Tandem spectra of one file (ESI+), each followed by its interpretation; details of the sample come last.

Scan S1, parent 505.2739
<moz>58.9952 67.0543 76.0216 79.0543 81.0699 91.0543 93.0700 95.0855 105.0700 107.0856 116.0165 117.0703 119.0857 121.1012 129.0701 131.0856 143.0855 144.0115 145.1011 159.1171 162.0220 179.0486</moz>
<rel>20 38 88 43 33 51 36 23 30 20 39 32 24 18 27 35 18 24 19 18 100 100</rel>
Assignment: Best ion formula, uncertain: C27H41N2O5S+. Retention time: 6.5 min.
Peak formulas, by exact mass: 162.0220 C5H8NO3S+; 159.1171 C12H15+; 145.1011 C11H13+; 144.0115 C5H6NO2S+; 143.0855 C11H11+; 131.0856 C10H11+; 129.0701 C10H9+; 121.1012 C9H13+; 119.0857 C9H11+; 117.0703 C9H9+; 116.0165 C4H6NOS+; 107.0856 C8H11+; 105.0700 C8H9+; 95.0855 C7H11+; 93.0700 C7H9+; 91.0543 C7H7+; 81.0699 C6H9+; 79.0543 C6H7+; 76.0216 C2H6NS+; 67.0543 C5H7+; 58.9952 C2H3S+

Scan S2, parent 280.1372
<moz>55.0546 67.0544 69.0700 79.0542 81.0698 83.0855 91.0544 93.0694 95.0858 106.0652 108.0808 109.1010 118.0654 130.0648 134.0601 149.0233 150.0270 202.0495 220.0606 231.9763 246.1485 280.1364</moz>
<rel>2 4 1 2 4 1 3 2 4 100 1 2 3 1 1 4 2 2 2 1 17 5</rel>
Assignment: Precursor loses H2S to 246.1485. Ranked ion formulas (unconfirmed): C15H22NO2S+ 0.75. Top candidate: [M+H]+ of C15H21NO2S. Under C15H22NO2S+: peaks explained: 246.1485 C15H20NO2+, 106.0652 C7H8N+. Retention time: 6.5 min.

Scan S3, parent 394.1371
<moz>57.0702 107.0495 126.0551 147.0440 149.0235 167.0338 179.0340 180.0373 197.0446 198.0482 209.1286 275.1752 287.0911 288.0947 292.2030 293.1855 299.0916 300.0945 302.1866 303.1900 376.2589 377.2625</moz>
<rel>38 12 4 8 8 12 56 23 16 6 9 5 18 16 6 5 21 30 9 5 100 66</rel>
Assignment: Composition C23H21O6+; not identified further. The selected precursor is its M+1 isotope peak. Retention time: 6.5 min.

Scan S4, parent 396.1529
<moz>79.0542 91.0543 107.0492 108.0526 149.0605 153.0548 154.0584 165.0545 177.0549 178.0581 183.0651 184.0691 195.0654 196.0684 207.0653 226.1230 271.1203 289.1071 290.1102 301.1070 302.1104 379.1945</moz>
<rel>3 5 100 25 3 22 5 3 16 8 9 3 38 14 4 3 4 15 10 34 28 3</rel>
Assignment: [M+H]+ of C23H22O6; best candidate, uncertain: COc1cc(O)c(Cc2ccccc2O)c(O)c1C(=O)CCc1ccc(O)cc1. The selected precursor is its M+1 isotope peak. Retention time: 6.5 min.

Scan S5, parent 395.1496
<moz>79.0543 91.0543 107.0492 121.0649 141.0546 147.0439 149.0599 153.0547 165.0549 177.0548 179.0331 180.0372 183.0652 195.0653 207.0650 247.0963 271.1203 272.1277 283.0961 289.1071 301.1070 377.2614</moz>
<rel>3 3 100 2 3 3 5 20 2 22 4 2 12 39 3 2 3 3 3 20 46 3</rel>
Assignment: [M+H]+ of C23H22O6; best candidate, uncertain: COc1cc(O)c(Cc2ccccc2O)c(O)c1C(=O)CCc1ccc(O)cc1. Retention time: 6.6 min.
Structure candidates for C23H22O6 [M+H]+, most likely first: 0.60 COc1cc(O)c(Cc2ccccc2O)c(O)c1C(=O)CCc1ccc(O)cc1; 0.40 something else
Peak formulas, by exact mass: 301.1070 C17H17O5+ loss of C6H6O; 289.1071 C16H17O5+; 195.0653 C10H11O4+; 183.0652 C9H11O4+; 177.0548 C10H9O3+; 153.0547 C8H9O3+; 149.0599 C9H9O2+; 107.0492 C7H7O+

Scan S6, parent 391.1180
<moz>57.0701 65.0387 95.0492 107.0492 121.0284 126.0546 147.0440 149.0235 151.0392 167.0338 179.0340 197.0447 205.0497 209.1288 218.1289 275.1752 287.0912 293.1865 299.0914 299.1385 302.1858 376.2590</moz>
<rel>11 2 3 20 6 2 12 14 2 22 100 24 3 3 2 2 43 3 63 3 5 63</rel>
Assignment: Best ion formula, uncertain: C23H19O6+. Retention time: 6.6 min.
Peak formulas, by exact mass: 299.0914 C17H15O5+ loss of C6H4O; 287.0912 C16H15O5+; 197.0447 C9H9O5+; 179.0340 C9H7O4+; 167.0338 C8H7O4+; 149.0235 C8H5O3+; 147.0440 C9H7O2+; 121.0284 C7H5O2+; 107.0492 C7H7O+; 57.0701 C4H9+

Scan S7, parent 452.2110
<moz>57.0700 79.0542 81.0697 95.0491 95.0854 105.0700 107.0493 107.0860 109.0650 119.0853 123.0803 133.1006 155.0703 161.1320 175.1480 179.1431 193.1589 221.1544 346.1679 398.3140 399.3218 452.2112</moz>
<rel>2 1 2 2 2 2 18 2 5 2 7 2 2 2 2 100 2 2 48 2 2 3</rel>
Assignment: Ranked ion formulas (unconfirmed): C23H34NO6S+ 0.72. Under C23H34NO6S+: fragments: 346.1679 C16H28NO5S+, 179.1431 C12H19O+, 123.0803 C8H11O+, 109.0650 C7H9O+, 107.0493 C7H7O+. Retention time: 6.6 min.

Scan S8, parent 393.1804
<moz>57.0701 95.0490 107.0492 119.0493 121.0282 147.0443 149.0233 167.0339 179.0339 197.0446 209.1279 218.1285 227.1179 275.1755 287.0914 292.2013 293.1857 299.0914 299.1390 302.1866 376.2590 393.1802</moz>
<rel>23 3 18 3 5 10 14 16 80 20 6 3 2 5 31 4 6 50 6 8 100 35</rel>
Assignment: Low-mass fragments fit 107.0492 C7H7O+, 57.0701 C4H9+. Retention time: 6.6 min.

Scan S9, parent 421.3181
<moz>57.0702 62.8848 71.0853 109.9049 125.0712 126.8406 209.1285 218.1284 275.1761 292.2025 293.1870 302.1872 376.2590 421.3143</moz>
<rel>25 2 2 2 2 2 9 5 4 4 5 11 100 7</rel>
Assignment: Best ion formula, uncertain: C23H41N4O3+. Retention time: 6.6 min.
Peak formulas, by exact mass: 421.3143 precursor; 376.2590 C21H34N3O3+ loss of C2H7N; 302.1872 C19H26O3+•; 293.1870 C16H25N2O3+; 218.1284 C12H16N3O+; 209.1285 C11H17N2O2+; 57.0702 C4H9+

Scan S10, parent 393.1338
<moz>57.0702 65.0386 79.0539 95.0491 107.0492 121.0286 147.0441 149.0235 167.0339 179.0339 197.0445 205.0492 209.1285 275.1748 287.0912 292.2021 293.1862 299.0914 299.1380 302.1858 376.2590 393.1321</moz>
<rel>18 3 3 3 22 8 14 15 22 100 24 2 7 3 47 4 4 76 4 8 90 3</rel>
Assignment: [M+H]+ of C23H20O6; a weak lead is methylphelligrin A, COc1cc2c(c(O)c1Cc1ccccc1O)C(=O)CC(c1ccc(O)cc1)O2 or something close to it. Likely class: Diarylheptanoids. Retention time: 6.6 min.
Structure candidates for C23H20O6 [M+H]+, most likely first: 0.16 COc1cc(O)c(Cc2ccccc2O)c(O)c1C(=O)C=Cc1ccc(O)cc1; 0.12 Methylphelligrin B, COc1cc(O)c2c(c1Cc1ccccc1O)OC(c1ccc(O)cc1)CC2=O; 0.07 methylphelligrin A, COc1cc2c(c(O)c1Cc1ccccc1O)C(=O)CC(c1ccc(O)cc1)O2; 0.04 COc1cc(O)c(Cc2ccccc2O)c2c1C(=O)CC(c1ccc(O)cc1)O2 (in silico); 0.61 something else
Peak formulas, by exact mass: 393.1321 precursor; 299.0914 C17H15O5+ loss of C6H6O; 287.0912 C16H15O5+; 197.0445 C9H9O5+; 179.0339 C9H7O4+; 167.0339 C8H7O4+; 149.0235 C8H5O3+; 147.0441 C9H7O2+; 121.0286 C7H5O2+; 107.0492 C7H7O+; 57.0702 C4H9+

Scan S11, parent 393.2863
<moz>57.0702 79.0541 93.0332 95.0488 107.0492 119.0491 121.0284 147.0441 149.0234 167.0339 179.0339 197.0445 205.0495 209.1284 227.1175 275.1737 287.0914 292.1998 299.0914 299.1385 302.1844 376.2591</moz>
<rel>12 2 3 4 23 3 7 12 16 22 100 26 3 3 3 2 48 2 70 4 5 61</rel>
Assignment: Composition C21H37N4O3+; not identified further. Retention time: 6.6 min.

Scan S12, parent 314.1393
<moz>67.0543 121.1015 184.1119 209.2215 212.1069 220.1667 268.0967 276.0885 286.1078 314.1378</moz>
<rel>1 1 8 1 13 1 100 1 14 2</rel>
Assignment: [M+H]+ of C18H19NO4; best candidate, uncertain: Coumarin 314, CCOC(=O)c1cc2cc3c4c(c2oc1=O)CCCN4CCC3. Retention time: 6.6 min.
Structure candidates for C18H19NO4 [M+H]+, most likely first: 0.54 Coumarin 314, CCOC(=O)c1cc2cc3c4c(c2oc1=O)CCCN4CCC3; 0.46 something else
Peak formulas, by exact mass: 314.1378 precursor; 286.1078 C16H16NO4+ loss of C2H4; 268.0967 C16H14NO3+ loss of C2H6O; 212.1069 C14H14NO+; 184.1119 C13H14N+

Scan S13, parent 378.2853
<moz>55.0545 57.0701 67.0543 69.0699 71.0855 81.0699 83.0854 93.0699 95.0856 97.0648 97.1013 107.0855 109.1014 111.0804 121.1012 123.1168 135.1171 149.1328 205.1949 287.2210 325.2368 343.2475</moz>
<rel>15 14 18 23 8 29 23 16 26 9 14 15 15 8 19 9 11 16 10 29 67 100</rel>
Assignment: A weak lead: MG 16:1;O2, C19H36O6, [M+NH4]+. Retention time: 6.7 min.
Peak formulas, by exact mass: 343.2475 C19H35O5+ loss of H2O + NH3; 325.2368 C19H33O4+ loss of 2 H2O + NH3; 287.2210 C16H31O4+ loss of C3H9NO2; 205.1949 C15H25+; 149.1328 C11H17+; 135.1171 C10H15+; 123.1168 C9H15+; 121.1012 C9H13+; 111.0804 C7H11O+; 109.1014 C8H13+; 107.0855 C8H11+; 97.1013 C7H13+; 97.0648 C6H9O+; 95.0856 C7H11+; 93.0699 C7H9+; 83.0854 C6H11+; 81.0699 C6H9+; 71.0855 C5H11+; 69.0699 C5H9+; 67.0543 C5H7+; 57.0701 C4H9+; 55.0545 C4H7+

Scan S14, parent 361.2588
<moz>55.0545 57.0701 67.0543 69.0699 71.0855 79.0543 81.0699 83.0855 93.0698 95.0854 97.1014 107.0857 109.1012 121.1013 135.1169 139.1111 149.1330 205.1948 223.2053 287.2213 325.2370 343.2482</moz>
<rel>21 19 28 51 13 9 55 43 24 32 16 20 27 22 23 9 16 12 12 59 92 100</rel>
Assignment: A weak lead: MG 16:1;O2, C19H36O6, [M+H]+. Retention time: 6.7 min.
Peak formulas, by exact mass: 343.2482 C19H35O5+ loss of H2O; 325.2370 C19H33O4+ loss of 2 H2O; 287.2213 C16H31O4+ loss of C3H6O2; 223.2053 C15H27O+; 149.1330 C11H17+; 139.1111 C9H15O+; 135.1169 C10H15+; 121.1013 C9H13+; 109.1012 C8H13+; 107.0857 C8H11+; 97.1014 C7H13+; 95.0854 C7H11+; 93.0698 C7H9+; 83.0855 C6H11+; 81.0699 C6H9+; 79.0543 C6H7+; 71.0855 C5H11+; 69.0699 C5H9+; 67.0543 C5H7+; 57.0701 C4H9+; 55.0545 C4H7+

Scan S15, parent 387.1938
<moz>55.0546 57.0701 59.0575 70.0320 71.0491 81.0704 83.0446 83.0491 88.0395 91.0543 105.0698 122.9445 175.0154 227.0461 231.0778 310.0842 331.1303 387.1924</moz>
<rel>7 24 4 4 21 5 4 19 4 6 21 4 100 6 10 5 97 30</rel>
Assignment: Best ion formula, uncertain: C21H27N2O5+. Retention time: 6.7 min.

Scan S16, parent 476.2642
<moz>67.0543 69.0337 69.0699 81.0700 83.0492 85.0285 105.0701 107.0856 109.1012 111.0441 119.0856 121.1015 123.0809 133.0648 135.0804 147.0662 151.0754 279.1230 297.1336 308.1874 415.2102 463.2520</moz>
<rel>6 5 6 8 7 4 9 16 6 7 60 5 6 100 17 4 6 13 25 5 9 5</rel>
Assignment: Ranked ion formulas (unconfirmed): C26H38NO7+ 0.79. Under C26H38NO7+: fragment formulas: 415.2102 C24H31O6+, 297.1336 C15H21O6+, 279.1230 C15H19O5+, 151.0754 C9H11O2+, 135.0804 C9H11O+, 133.0648 C9H9O+, 123.0809 C8H11O+, 121.1015 C9H13+, 119.0856 C9H11+, 111.0441 C6H7O2+, 109.1012 C8H13+, 107.0856 C8H11+, 105.0701 C8H9+, 83.0492 C5H7O+, 81.0700 C6H9+, 69.0699 C5H9+, 69.0337 C4H5O+, 67.0543 C5H7+. Retention time: 6.7 min.

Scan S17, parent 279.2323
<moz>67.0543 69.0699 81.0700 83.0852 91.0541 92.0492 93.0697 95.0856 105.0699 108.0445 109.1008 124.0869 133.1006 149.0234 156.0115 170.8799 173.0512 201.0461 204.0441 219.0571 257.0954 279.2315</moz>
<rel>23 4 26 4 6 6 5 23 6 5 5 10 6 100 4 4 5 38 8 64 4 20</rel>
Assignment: Composition C18H31O2+; not identified further. Retention time: 6.7 min.

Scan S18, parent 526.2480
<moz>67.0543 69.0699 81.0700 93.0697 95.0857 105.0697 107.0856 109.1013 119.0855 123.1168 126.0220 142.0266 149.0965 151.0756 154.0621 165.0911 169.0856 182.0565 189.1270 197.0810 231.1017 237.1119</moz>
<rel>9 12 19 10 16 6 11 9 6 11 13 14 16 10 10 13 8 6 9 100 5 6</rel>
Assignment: Best ion formula, uncertain: C26H40NO8S+. Retention time: 6.7 min.
Structure candidates for C26H39NO8S [M+H]+, most likely first: 0.20 COc1c(O)c(C)c(CC=C(C)CCC=C(C)CCC=C(C)C(=O)NCCS(=O)(=O)O)c(O)c1OC (in silico); 0.80 something else
Peak formulas, by exact mass: 237.1119 C13H17O4+; 231.1017 C14H15O3+; 197.0810 C10H13O4+; 189.1270 C13H17O+; 169.0856 C9H13O3+; 165.0911 C10H13O2+; 151.0756 C9H11O2+; 149.0965 C10H13O+; 142.0266 C6H6O4+•; 126.0220 C2H8NO3S+; 123.1168 C9H15+; 119.0855 C9H11+; 109.1013 C8H13+; 107.0856 C8H11+; 105.0697 C8H9+; 95.0857 C7H11+; 93.0697 C7H9+; 81.0700 C6H9+; 69.0699 C5H9+; 67.0543 C5H7+

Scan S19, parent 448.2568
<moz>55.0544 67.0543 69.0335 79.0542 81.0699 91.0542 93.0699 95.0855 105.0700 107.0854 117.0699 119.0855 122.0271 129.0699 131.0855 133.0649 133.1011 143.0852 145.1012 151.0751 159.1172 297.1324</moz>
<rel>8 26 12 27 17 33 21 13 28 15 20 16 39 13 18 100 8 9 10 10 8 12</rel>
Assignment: Low-mass fragments fit 159.1172 C12H15+, 145.1012 C11H13+, 143.0852 C11H11+, 133.1011 C10H13+, 131.0855 C10H11+, 129.0699 C10H9+, 119.0855 C9H11+, 117.0699 C9H9+, 107.0854 C8H11+, 105.0700 C8H9+, 95.0855 C7H11+, 93.0699 C7H9+, 91.0542 C7H7+, 81.0699 C6H9+, 79.0542 C6H7+, 69.0335 C4H5O+, 67.0543 C5H7+, 55.0544 C4H7+. Possible markers: 91.0542 (benzyl or tropylium). Retention time: 6.8 min.

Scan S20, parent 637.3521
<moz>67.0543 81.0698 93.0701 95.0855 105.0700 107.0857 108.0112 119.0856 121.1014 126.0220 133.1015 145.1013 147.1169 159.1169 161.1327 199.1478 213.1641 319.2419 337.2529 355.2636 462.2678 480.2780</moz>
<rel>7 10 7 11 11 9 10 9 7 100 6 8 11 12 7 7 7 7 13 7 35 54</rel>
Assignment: Likely formula C33H49NO8S ([M+NH4]+, ion C33H53N2O8S+). Likely class: Steroids and steroid derivatives. Retention time: 6.8 min.
Peak formulas, by exact mass: 480.2780 C26H42NO5S+; 462.2678 C26H40NO4S+; 355.2636 C24H35O2+; 213.1641 C16H21+; 199.1478 C15H19+; 161.1327 C12H17+; 159.1169 C12H15+; 147.1169 C11H15+; 145.1013 C11H13+; 133.1015 C10H13+; 126.0220 C2H8NO3S+; 121.1014 C9H13+; 119.0856 C9H11+; 108.0112 C2H6NO2S+; 107.0857 C8H11+; 105.0700 C8H9+; 95.0855 C7H11+; 93.0701 C7H9+; 81.0698 C6H9+; 67.0543 C5H7+

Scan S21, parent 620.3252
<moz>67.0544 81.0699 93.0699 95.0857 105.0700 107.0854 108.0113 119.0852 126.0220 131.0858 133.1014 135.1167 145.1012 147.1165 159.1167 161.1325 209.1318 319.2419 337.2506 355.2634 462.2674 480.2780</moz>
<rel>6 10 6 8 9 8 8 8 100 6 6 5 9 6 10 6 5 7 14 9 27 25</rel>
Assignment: Likely formula C33H49NO8S ([M+H]+, ion C33H50NO8S+). Retention time: 6.8 min.
Peak formulas, by exact mass: 480.2780 C26H42NO5S+; 462.2674 C26H40NO4S+; 355.2634 C24H35O2+; 319.2419 C24H31+; 209.1318 C16H17+; 161.1325 C12H17+; 159.1167 C12H15+; 147.1165 C11H15+; 145.1012 C11H13+; 135.1167 C10H15+; 133.1014 C10H13+; 131.0858 C10H11+; 126.0220 C2H8NO3S+; 119.0852 C9H11+; 108.0113 C2H6NO2S+; 107.0854 C8H11+; 105.0700 C8H9+; 95.0857 C7H11+; 93.0699 C7H9+; 81.0699 C6H9+; 67.0544 C5H7+

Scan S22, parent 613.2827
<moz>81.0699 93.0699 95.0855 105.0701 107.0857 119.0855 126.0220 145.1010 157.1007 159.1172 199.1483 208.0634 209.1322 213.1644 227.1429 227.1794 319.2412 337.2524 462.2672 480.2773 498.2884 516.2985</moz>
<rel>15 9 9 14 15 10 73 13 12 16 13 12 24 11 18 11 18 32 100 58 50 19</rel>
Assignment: Composition C26H49N2O10S2+; not identified further. Likely class: Steroids and steroid derivatives. Retention time: 6.8 min.
Peak formulas, by exact mass: 516.2985 C26H46NO7S+ loss of H3NO3S; 227.1794 C17H23+; 227.1429 C16H19O+; 213.1644 C16H21+; 208.0634 C7H14NO4S+; 199.1483 C15H19+; 159.1172 C12H15+; 157.1007 C12H13+; 145.1010 C11H13+; 126.0220 C2H8NO3S+; 119.0855 C9H11+; 107.0857 C8H11+; 105.0701 C8H9+; 95.0855 C7H11+; 93.0699 C7H9+; 81.0699 C6H9+

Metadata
Source: Mus musculus
MS platform: Q Exactive
Study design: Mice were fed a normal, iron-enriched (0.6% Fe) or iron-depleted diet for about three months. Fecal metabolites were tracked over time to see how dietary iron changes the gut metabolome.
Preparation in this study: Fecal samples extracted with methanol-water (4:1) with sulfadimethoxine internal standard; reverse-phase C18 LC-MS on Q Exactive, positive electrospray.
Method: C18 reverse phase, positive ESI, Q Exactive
Treatment: normal chow diet (control)
Material: feces
Time: day 61
Health: healthy
Extract: methanol-water (4:1)
Dataset: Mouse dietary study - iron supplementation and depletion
Tags: Dietary study, iron, metals
Repository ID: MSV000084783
